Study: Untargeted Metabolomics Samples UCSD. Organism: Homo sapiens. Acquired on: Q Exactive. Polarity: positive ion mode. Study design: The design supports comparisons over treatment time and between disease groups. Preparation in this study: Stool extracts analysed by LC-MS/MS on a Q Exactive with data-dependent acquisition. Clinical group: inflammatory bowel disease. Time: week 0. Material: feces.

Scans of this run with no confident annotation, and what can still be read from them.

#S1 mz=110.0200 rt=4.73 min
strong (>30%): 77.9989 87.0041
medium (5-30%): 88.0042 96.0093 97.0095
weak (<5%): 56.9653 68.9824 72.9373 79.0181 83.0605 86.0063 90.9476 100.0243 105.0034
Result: Probably not a sample metabolite as such: magnesium adduct ion, MgC2H4N3O+. Confidence 0.91.

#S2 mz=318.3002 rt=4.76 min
strong (>30%): 270.2787 [C17H36NO+ (CH4O2 lost)] 318.3001 [C18H40NO3+ (precursor)]
medium (5-30%): 67.0545 [C5H7+] 74.0603 [C3H8NO+] 81.0699 [C6H9+] 88.0758 [C4H10NO+] 90.9766 107.0855 [C8H11+] 271.2829
weak (<5%): 56.0499 [C3H6N+] 95.0854 [C7H11+] 109.1011 [C8H13+] 122.0813 [C4H12NO3+ (C14H28 lost)] 131.0857
Result: Ion formula probably C18H40NO3+. Confidence 0.84.
Structure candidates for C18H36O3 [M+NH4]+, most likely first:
  2-hydroxyoctadecanoate, CCCCCCCCCCCCCCCCC(O)C(=O)O (0.07)
  5-hydroxy-octadecanoate, CCCCCCCCCCCCCC(O)CCCC(=O)O (0.04)
  6-hydroxyoctadecanoic acid, CCCCCCCCCCCCC(O)CCCCC(=O)O (0.04)
  other (0.85)

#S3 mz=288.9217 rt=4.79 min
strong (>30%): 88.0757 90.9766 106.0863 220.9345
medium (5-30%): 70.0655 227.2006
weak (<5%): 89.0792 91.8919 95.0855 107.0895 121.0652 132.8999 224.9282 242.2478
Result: Likely inorganic or metal-containing ion. Confidence 0.80.

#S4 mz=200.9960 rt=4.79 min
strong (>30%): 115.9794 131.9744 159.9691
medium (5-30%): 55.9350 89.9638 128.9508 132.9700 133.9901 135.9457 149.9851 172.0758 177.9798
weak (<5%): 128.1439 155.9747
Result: Likely inorganic or metal-containing ion. Confidence 0.80.

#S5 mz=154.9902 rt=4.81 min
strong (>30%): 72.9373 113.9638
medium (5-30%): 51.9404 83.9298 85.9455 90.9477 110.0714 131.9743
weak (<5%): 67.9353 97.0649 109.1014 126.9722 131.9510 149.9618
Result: Likely inorganic or metal-containing ion. Confidence 0.80.

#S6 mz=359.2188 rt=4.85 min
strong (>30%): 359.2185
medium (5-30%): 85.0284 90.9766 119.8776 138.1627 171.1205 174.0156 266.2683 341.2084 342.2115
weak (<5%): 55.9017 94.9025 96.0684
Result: Ion formula probably C20H32NaO4+.

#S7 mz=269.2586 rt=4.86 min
strong (>30%): 73.0398 [C2H5N2O+ (C14H28 lost)] 269.2584 [C16H33N2O+ (precursor)]
medium (5-30%): 61.0400 69.0702 [C5H9+] 83.0856 [C6H11+ (C10H22N2O lost)] 91.8909 97.1011 [C7H13+ (C9H20N2O lost)] 111.1171 [C8H15+ (C8H18N2O lost)] 135.0030 226.2525 [C15H32N+ (HNCO lost)]
weak (<5%): 55.0547 [C4H7+] 95.0854 [C7H11+ (C9H22N2O lost)] 97.0649 [C6H9O+ (C10H24N2 lost)] 109.1013 [C8H13+ (C8H20N2O lost)]
Result: C16H33N2O+; most likely C16H32N2O as [M+H]+. No structure assigned. Confidence 0.78.

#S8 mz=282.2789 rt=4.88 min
strong (>30%): 282.2791 [C18H36NO+ (precursor)]
medium (5-30%): 55.0547 [C4H7+] 56.0499 [C3H6N+] 69.0702 [C5H9+] 81.0700 [C6H9+] 83.0856 [C6H11+ (C12H25NO lost)] 89.0597 95.0853 [C7H11+ (C11H25NO lost)] 97.1013 [C7H13+ (C11H23NO lost)] 109.1013 [C8H13+ (C10H23NO lost)] 193.9016 252.2681 [C17H34N+ (CH2O lost)] 264.2681 [C18H34N+ (H2O lost)] 266.2841
Result: Ion formula C18H36NO+; adduct and structure open. A better scan would help confirm this. Confidence 0.98.
